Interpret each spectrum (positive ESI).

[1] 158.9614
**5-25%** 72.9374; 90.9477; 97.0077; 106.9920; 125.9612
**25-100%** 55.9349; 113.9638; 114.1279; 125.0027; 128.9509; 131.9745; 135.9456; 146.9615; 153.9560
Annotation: Reads as inorganic or metal-containing ion. Estimated probability 0.80. Observed at 98 s.

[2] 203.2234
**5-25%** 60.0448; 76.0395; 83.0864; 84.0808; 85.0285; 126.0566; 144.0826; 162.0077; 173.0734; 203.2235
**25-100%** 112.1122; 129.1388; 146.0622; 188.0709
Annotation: Likely Spermine, NCCCNCCCCNCCCN (C10H26N4, [M+H]+). Some main peaks are unassigned, so the spectrum may be mixed. Observed at 99 s.

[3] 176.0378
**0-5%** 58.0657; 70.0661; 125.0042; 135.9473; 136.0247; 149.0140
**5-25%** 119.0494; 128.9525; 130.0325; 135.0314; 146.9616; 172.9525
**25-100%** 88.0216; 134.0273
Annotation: Likely CC(=O)N1CSCC1C(=O)O (C6H9NO3S, [M+H]+). Class: Carboxylic acids and derivatives. Estimated probability 0.72. Observed at 99 s.
Chance of each structure for C6H9NO3S [M+H]+: CC(=O)N1CSCC1C(=O)O 0.72; something else 0.28
Peak assignments: 134.0273 C4H8NO2S+; 130.0325 C5H8NOS+; 88.0216 C3H6NS+; 58.0657 C3H8N+

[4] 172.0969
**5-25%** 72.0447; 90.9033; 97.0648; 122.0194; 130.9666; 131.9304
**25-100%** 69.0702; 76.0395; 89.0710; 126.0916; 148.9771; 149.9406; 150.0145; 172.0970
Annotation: Ion formula probably C8H14NO3+. This ion alone may not settle the call. Estimated probability 0.76. Observed at 101 s.
Peak assignments: 172.0970 C8H14NO3+ (precursor); 126.0916 C7H12NO+; 97.0648 C6H9O+; 76.0395 C2H6NO2+; 72.0447 C3H6NO+; 69.0702 C5H9+

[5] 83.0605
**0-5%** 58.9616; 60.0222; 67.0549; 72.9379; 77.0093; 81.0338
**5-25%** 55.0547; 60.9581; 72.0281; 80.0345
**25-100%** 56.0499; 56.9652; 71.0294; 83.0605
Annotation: Ion formula probably C4H7N2+. This spectrum alone may not be enough to confirm it. Some main peaks are unassigned, so the spectrum may be mixed. Observed at 104 s.

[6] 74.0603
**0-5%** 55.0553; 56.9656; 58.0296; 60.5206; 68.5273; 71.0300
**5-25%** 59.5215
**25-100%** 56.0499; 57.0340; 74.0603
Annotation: Ion C3H8NO+, likely [M+H]+ of C3H7NO; structure open. Estimated probability 0.99. Observed at 105 s.
Chance of each structure for C3H7NO [M+H]+: Aminoacetone, CC(=O)CN 0.39; Propanamide, CCC(N)=O 0.04; 3-Aminopropanal, NCCC=O 0.03; something else 0.54
Peak assignments: 74.0603 C3H8NO+ (precursor); 58.0296 C2H4NO+; 57.0340 C3H5O+; 56.0499 C3H6N+

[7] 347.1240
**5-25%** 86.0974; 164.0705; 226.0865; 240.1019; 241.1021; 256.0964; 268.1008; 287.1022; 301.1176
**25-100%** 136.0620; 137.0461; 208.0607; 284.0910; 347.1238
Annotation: Ion C17H19N2O6+, likely [M+H]+ of C17H18N2O6; structure open. This scan alone may not settle the call. Estimated probability 0.72. Observed at 105 s.
Peak assignments: 347.1238 C17H19N2O6+ (precursor); 301.1176 C16H17N2O4+; 287.1022 C15H15N2O4+; 284.0910 C16H14NO4+; 256.0964 C15H14NO3+; 240.1019 C15H14NO2+; 226.0865 C14H12NO2+; 208.0607 C10H10NO4+; 164.0705 C9H10NO2+; 137.0461 C7H7NO2+•; 136.0620 C7H8N2O+•; 86.0974 C5H12N+

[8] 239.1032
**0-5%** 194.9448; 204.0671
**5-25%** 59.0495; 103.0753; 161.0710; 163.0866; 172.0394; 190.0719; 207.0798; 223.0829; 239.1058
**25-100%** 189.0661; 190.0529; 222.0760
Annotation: Neutral losses: NH3 to 222.0760. By mass alone: 59.0495 C3H7O+. Formula: undetermined. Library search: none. Observed at 106 s.

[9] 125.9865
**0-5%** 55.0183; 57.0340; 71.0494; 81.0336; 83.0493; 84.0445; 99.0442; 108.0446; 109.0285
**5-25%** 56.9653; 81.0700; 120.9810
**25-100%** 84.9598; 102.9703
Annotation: Likely calcium adduct ion: CaC3H4NO2+. Estimated probability 0.65. Observed at 110 s.

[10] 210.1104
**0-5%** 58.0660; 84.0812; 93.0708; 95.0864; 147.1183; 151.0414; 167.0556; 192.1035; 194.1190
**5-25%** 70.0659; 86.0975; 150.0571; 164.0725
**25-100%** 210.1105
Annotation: By mass alone: 95.0864 C7H11+, 86.0975 C5H12N+, 84.0812 C5H10N+, 70.0659 C4H8N+, 58.0660 C3H8N+. Often a marker: 86.0975 (leucine or isoleucine immonium), 84.0812 (lysine or pipecolate immonium), 70.0659 (proline immonium); isomers are possible. Formula: undetermined. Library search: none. Observed at 111 s.

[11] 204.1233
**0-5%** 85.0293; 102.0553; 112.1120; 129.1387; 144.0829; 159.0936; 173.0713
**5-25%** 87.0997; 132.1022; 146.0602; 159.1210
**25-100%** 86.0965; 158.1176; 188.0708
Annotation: Ion formula C9H18NO4+; adduct and structure open. Class: Carboxylic acids and derivatives. This scan alone may not settle the call. Estimated probability 0.98. Observed at 113 s.
Peak assignments: 158.1176 C8H16NO2+; 132.1022 C6H14NO2+; 112.1120 C7H14N+; 86.0965 C5H12N+

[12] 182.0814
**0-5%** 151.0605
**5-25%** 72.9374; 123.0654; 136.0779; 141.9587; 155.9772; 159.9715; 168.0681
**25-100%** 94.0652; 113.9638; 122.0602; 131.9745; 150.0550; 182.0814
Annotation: Ion C9H12NO3+, likely [M+H]+ of C9H11NO3; structure open. Some main peaks are unassigned, so the spectrum may be mixed. Observed at 116 s.

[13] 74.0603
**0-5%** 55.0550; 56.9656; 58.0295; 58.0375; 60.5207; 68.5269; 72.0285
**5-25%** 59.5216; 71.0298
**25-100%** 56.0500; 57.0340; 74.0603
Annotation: Ion C3H8NO+, likely [M+H]+ of C3H7NO; structure open. Estimated probability 0.99. Observed at 117 s.
Chance of each structure for C3H7NO [M+H]+: Aminoacetone, CC(=O)CN 0.39; Propanamide, CCC(N)=O 0.04; 3-Aminopropanal, NCCC=O 0.03; something else 0.54
Peak assignments: 74.0603 C3H8NO+ (precursor); 58.0295 C2H4NO+; 57.0340 C3H5O+; 56.0500 C3H6N+

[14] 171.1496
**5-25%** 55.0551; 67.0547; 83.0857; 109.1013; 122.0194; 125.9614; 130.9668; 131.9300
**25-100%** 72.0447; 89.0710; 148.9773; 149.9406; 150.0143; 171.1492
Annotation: Tentatively 3-Cyclohexyl-1,1-dimethylurea, CN(C)C(=O)NC1CCCCC1 (C9H18N2O, [M+H]+). Estimated probability 0.61. Observed at 118 s.
Chance of each structure for C9H18N2O [M+H]+: 3-Cyclohexyl-1,1-dimethylurea, CN(C)C(=O)NC1CCCCC1 0.61; something else 0.39
Peak assignments: 171.1492 C9H19N2O+ (precursor); 109.1013 C8H13+; 89.0710 C3H9N2O+; 83.0857 C6H11+; 72.0447 C3H6NO+; 67.0547 C5H7+; 55.0551 C4H7+

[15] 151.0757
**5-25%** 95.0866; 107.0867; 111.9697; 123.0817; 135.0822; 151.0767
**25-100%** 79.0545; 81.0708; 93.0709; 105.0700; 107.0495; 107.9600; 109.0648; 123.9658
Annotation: Ion C9H11O2+, likely [M+H]+ of C9H10O2; structure open. Estimated probability 0.78. Observed at 118 s.
Chance of each structure: Phenethyl formate, O=COCCc1ccccc1 as [M+H]+ 0.12; CC12CCC(=O)C1CC(=O)OC2 as [M+H-H2O]+ 0.05; 4-methylocta-2,4,6-trienedial, CC(C=CC=O)=CC=CC=O as [M+H]+ 0.04; something else 0.79
Peak assignments: 151.0767 C9H11O2+ (precursor); 123.0817 C8H11O+; 109.0648 C7H9O+; 107.0867 C8H11+; 107.0495 C7H7O+; 105.0700 C8H9+; 95.0866 C7H11+; 93.0709 C7H9+; 81.0708 C6H9+; 79.0545 C6H7+

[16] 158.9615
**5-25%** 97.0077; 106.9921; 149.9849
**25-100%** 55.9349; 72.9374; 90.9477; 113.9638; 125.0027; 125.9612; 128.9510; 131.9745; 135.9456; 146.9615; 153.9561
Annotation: Reads as inorganic or metal-containing ion. Estimated probability 0.80. Observed at 119 s.

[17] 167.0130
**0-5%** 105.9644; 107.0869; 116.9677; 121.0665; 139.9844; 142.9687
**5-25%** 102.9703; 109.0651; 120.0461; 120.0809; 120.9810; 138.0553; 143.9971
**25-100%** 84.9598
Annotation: Likely calcium adduct ion: CaC5H7N2O2+. Estimated probability 0.86. Observed at 119 s.

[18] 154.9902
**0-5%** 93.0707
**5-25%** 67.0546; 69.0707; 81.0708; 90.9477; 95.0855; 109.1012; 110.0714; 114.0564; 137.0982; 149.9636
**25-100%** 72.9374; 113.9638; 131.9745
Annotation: Reads as inorganic or metal-containing ion. Estimated probability 0.80. Observed at 123 s.

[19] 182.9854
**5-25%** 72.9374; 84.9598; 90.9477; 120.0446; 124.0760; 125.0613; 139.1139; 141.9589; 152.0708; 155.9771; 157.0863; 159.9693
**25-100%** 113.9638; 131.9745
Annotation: Reads as inorganic or metal-containing ion. Estimated probability 0.80. Observed at 124 s.

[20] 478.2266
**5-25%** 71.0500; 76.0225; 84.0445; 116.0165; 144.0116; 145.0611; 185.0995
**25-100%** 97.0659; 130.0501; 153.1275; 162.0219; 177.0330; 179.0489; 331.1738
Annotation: By mass alone: 130.0501 C5H8NO3+, 97.0659 C6H9O+, 84.0445 C4H6NO+, 71.0500 C4H7O+. Often a marker: 84.0445 (glutamate or glutamine fragment); isomers are possible. Formula candidates: C25H36NO6S+ 0.33. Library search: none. Observed at 125 s.

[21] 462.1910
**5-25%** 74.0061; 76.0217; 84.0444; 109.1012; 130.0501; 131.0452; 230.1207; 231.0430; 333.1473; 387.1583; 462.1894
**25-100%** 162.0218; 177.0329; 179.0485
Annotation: Ion C19H32N3O8S+, likely [M+H]+ of C19H31N3O8S; structure open. Estimated probability 0.86. Observed at 125 s.
Peak assignments: 462.1894 C19H32N3O8S+ (precursor); 387.1583 C17H27N2O6S+; 333.1473 C14H25N2O5S+; 230.1207 C11H20NO2S+; 162.0218 C5H8NO3S+; 131.0452 C4H7N2O3+; 130.0501 C5H8NO3+; 109.1012 C8H13+; 84.0444 C4H6NO+; 76.0217 C2H6NS+; 74.0061 C2H4NS+

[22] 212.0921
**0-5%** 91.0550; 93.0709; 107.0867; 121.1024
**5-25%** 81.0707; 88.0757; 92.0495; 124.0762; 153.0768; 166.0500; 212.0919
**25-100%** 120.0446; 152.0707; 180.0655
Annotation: Ion C10H14NO4+, likely [M+H]+ of C10H13NO4; structure open. This scan alone may not settle the call. Estimated probability 0.87. Observed at 127 s.
Peak assignments: 212.0919 C10H14NO4+ (precursor); 180.0655 C9H10NO3+; 166.0500 C8H8NO3+; 152.0707 C8H10NO2+; 124.0762 C7H10NO+; 120.0446 C7H6NO+; 107.0867 C8H11+; 93.0709 C7H9+; 92.0495 C6H6N+; 91.0550 C7H7+; 88.0757 C4H10NO+; 81.0707 C6H9+

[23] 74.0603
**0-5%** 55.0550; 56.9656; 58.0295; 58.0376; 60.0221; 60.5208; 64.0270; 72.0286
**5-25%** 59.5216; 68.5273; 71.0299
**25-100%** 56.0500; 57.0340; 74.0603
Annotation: Ion C3H8NO+, likely [M+H]+ of C3H7NO; structure open. Estimated probability 0.99. Observed at 128 s.
Chance of each structure for C3H7NO [M+H]+: Aminoacetone, CC(=O)CN 0.39; Propanamide, CCC(N)=O 0.04; 3-Aminopropanal, NCCC=O 0.03; something else 0.54
Peak assignments: 74.0603 C3H8NO+ (precursor); 57.0340 C3H5O+; 56.0500 C3H6N+

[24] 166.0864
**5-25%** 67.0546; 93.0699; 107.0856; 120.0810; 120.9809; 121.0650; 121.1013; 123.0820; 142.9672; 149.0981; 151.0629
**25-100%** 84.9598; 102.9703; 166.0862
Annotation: Ion C9H12NO2+, likely [M+H]+ of C9H11NO2; structure open. Some main peaks are unassigned, so the spectrum may be mixed. Observed at 128 s.

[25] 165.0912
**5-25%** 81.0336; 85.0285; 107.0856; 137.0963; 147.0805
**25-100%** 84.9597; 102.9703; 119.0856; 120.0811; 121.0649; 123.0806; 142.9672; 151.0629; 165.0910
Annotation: Neutral losses: H2O to 147.0805, CO to 137.0963, C2H2O to 123.0806, CH2O2 to 119.0856. By mass alone: 120.0811 C8H10N+, 119.0856 C9H11+, 107.0856 C8H11+, 85.0285 C4H5O2+. Often a marker: 120.0811 (phenylalanine immonium); isomers are possible. Formula: undetermined. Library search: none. Observed at 129 s.

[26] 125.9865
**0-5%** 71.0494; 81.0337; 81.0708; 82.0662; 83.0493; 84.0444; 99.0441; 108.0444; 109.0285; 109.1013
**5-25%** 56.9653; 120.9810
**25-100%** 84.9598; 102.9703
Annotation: Likely calcium adduct ion: CaC3H4NO2+. Estimated probability 0.65. Observed at 131 s.

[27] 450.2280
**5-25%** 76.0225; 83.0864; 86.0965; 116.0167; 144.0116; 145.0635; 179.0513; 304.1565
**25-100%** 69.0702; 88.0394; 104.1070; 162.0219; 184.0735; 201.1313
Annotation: By mass alone: 104.1070 C5H14NO+, 88.0394 C3H6NO2+, 86.0965 C5H12N+, 83.0864 C6H11+, 69.0702 C5H9+. Often a marker: 104.1070 (choline); isomers are possible. Formula: undetermined. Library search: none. Observed at 134 s.

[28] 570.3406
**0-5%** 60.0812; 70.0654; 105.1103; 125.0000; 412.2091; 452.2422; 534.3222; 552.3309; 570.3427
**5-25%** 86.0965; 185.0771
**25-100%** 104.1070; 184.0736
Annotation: Tentatively the lipid LPC 18:1;O3 (C26H52NO10P, [M+H]+). Estimated probability 0.95. Observed at 134 s.
Peak assignments: 570.3427 C26H53NO10P+ (precursor); 184.0736 C5H15NO4P+; 125.0000 C2H6O4P+; 104.1070 C5H14NO+; 86.0965 C5H12N+

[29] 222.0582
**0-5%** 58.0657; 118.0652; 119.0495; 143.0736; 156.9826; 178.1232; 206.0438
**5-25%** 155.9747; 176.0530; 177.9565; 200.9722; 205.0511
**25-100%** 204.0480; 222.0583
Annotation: Ion C11H12NO2S+, likely [M+H]+ of C11H11NO2S; structure open. Estimated probability 0.88. Observed at 135 s.
Peak assignments: 222.0583 C11H12NO2S+ (precursor); 204.0480 C11H10NOS+; 176.0530 C10H10NS+; 118.0652 C8H8N+

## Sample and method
Species: Mus musculus
Instrument: Q-Exactive
Preparation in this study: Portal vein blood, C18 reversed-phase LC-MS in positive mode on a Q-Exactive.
Sample: medium: high-fat diet; genotype: LDLR knockout; material: portal vein blood; time: 6 weeks; treatment: air (control); latitude and longitude as deposited: 32.84 N, 117.26 W; method: C18 reversed-phase, positive mode, Q-Exactive
Dataset: Mouse Blood Metabolites
Accession: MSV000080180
